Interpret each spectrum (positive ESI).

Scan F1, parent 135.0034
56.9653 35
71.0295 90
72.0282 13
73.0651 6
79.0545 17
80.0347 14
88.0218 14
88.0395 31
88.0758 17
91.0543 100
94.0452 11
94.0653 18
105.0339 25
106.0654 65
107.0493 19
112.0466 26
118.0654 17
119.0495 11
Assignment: Best ion formula, uncertain: C2H3N2O5+. May be an in-source fragment. Retention time: 1.5 min.

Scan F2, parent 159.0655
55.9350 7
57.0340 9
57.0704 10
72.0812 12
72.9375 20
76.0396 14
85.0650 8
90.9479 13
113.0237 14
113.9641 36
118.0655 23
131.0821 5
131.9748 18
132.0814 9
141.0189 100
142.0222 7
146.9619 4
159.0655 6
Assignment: Best ion formula, uncertain: C7H11O4+. This scan alone may not settle the call. Some main peaks are unassigned, so the spectrum may be mixed. Retention time: 1.4 min.

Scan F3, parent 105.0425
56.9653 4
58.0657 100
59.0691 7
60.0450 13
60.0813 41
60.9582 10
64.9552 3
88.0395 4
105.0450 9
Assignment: Ion formula C4H6N2Na+; adduct and structure open. This ion alone may not settle the call. Retention time: 1.4 min.

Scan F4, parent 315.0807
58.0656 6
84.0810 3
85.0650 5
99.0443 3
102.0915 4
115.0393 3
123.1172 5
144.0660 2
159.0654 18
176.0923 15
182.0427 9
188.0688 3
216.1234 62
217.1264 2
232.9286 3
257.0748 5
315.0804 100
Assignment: Ion formula C10H16N2NaO8+; adduct and structure open. Retention time: 1.4 min.

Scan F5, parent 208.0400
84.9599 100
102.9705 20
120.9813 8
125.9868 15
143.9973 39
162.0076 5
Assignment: Reads as calcium adduct ion (CaC7H10N3O2+). Estimated probability 0.80. Retention time: 1.4 min.

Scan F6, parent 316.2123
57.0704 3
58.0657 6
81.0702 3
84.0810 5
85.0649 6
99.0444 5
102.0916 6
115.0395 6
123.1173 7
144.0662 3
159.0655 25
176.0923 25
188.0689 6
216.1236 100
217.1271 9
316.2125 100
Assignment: Tentatively COC(=O)CCC(=O)OCCN1C(C)(C)CC(O)CC1(C)C (C16H29NO5, [M+H]+). Estimated probability 0.65. Retention time: 1.4 min.
Ranked candidates for C16H29NO5 [M+H]+: COC(=O)CCC(=O)OCCN1C(C)(C)CC(O)CC1(C)C 0.65 | C=C(CC(=O)OC)OOCCN1C(C)(C)CC(O)CC1(C)C 0.06 | COC(=O)CCC(=O)OCCN1C(C)(C)CCC(O)C1(C)C 0.03 | not listed 0.26
Assigned peaks: m/z 316.2125 C16H30NO5+ precursor | m/z 216.1236 C10H18NO4+ | m/z 176.0923 C7H14NO4+ | m/z 159.0655 C7H11O4+ | m/z 123.1173 C9H15+ | m/z 115.0395 C5H7O3+ | m/z 102.0916 C5H12NO+ | m/z 99.0444 C5H7O2+ | m/z 85.0649 C5H9O+ | m/z 84.0810 C5H10N+ | m/z 58.0657 C3H8N+

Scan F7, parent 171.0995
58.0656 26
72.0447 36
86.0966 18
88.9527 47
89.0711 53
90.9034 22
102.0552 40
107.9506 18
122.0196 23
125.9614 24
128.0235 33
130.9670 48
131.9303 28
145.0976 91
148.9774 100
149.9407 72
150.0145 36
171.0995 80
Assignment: Small ions: 102.0552 C4H8NO2+. Retention time: 1.5 min.

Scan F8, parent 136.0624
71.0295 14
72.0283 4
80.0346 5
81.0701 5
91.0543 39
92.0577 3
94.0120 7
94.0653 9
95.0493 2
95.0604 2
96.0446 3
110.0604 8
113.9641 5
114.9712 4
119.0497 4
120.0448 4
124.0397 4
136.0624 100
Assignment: Best ion formula, uncertain: C5H6N5+. Retention time: 1.4 min.

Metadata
Organism or sample type: Mus musculus
MS platform: Q Exactive
Preparation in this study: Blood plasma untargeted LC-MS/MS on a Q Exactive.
Time: 10 weeks
Material: blood plasma
Study: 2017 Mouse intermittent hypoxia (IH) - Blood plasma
Tags: intermittent hypoxia, Blood plasma
